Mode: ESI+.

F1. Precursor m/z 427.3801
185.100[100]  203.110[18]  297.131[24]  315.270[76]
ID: Ion formula C26H51O4+; adduct and structure open. This scan alone may not settle the call. Some main peaks are unassigned, so the spectrum may be mixed. It comes off at 16.0 min.

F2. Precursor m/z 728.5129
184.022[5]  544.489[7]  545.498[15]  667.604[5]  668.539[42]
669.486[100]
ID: A weak lead: PC 30:1, C38H74NO8P, [M+Na]+. What was isolated is the M+2 isotope of that ion. It comes off at 16.5 min.

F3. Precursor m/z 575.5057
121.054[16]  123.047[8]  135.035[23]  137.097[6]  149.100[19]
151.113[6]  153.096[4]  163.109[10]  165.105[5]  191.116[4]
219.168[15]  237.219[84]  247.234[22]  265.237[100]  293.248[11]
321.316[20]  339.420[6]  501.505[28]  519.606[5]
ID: Tentative composition C37H67O4+. Some main peaks are unassigned, so the spectrum may be mixed. It comes off at 19.3 min.

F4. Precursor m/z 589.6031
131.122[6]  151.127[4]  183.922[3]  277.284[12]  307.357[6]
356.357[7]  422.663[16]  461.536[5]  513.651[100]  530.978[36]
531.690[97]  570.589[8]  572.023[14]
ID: Likely inorganic or metal-containing ion. It comes off at 19.9 min.

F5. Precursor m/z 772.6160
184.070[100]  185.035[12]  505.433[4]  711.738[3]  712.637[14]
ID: Tentative composition C44H85NO7P+. What was isolated is the M+2 isotope of that ion. It comes off at 21.7 min.

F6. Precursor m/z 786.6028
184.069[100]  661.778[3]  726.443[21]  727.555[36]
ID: Ion formula C44H85NO8P+; adduct and structure open. It comes off at 21.7 min.

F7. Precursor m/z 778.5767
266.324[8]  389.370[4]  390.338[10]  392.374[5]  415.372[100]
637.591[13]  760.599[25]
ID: Tentative composition C45H81NO7P+. It comes off at 21.8 min.
Assigned peaks: 390.338 C25H44NO2+

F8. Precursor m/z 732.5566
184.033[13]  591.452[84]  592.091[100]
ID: Tentative composition C40H79NO8P+. This scan alone may not settle the call. Some main peaks are unassigned, so the spectrum may be mixed. It comes off at 21.8 min.

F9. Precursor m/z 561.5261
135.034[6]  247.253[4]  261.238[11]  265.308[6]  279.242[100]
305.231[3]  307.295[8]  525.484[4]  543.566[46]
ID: Tentative composition C37H69O3+. This scan alone may not settle the call. Some main peaks are unassigned, so the spectrum may be mixed. It comes off at 22.0 min.

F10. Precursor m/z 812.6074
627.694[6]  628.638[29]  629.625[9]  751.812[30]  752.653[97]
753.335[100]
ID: Tentative composition C44H86NNaO8P+. What was isolated is the M+2 isotope of that ion. It comes off at 22.3 min.

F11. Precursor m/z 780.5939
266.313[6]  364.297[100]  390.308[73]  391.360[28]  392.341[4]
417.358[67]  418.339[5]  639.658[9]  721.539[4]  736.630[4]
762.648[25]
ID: Tentative composition C45H83NO7P+. This scan alone may not settle the call. It comes off at 22.7 min.

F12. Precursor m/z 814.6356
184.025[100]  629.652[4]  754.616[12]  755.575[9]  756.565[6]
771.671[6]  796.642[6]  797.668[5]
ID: A weak lead: PC 38:2, C46H88NO8P, [M+H]+. It comes off at 22.8 min.
Assigned peaks: 184.025 C7H6NO5+; 754.616 C44H85NO6P+ loss of C2H4O2

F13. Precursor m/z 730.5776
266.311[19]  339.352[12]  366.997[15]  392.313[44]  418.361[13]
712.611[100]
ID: Tentative composition C41H81NO7P+. This scan alone may not settle the call. Some main peaks are unassigned, so the spectrum may be mixed. It comes off at 23.1 min.

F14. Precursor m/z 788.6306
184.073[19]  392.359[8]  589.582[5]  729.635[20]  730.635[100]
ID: Tentative composition C43H87N3O7P+. It comes off at 23.2 min.

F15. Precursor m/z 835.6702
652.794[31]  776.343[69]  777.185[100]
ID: Ion formula C47H93N2NaO6P+; adduct and structure open. This scan alone may not settle the call. Some main peaks are unassigned, so the spectrum may be mixed. It comes off at 23.4 min.

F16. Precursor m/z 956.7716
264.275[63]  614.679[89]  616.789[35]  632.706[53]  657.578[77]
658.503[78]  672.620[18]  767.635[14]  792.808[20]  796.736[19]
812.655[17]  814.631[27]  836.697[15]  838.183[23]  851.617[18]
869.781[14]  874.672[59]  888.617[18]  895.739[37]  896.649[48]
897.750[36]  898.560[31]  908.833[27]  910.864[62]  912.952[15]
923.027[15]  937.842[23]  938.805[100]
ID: Tentative composition C62H102NO6+. This scan alone may not settle the call. It comes off at 23.8 min.

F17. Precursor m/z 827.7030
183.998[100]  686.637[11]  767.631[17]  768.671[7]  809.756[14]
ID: Tentative composition C48H96N2O6P+. This scan alone may not settle the call. Some main peaks are unassigned, so the spectrum may be mixed. It comes off at 23.9 min.

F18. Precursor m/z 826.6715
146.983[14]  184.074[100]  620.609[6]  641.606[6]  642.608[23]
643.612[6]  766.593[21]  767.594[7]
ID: C48H93NO7P+; most likely C48H92NO7P as [M+H]+. No structure assigned. Class: Glycerophospholipids. It comes off at 24.0 min.
Assigned peaks: 184.074 C5H15NO4P+; 641.606 C47H77+; 766.593 C45H83O7P+•

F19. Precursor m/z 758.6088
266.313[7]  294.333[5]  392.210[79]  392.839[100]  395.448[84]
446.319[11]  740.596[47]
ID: Tentative composition C43H85NO7P+. It comes off at 24.0 min.

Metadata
Sample origin: Homo sapiens
Acquired on: LTQ Orbitrap Velos
Study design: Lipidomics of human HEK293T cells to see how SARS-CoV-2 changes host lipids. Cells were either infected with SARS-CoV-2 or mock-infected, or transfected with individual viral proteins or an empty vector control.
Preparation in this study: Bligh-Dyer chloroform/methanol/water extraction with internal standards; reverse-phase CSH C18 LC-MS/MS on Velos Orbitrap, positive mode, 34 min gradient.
Strain: HEK293T
Time: 48 h
Material: cells
Data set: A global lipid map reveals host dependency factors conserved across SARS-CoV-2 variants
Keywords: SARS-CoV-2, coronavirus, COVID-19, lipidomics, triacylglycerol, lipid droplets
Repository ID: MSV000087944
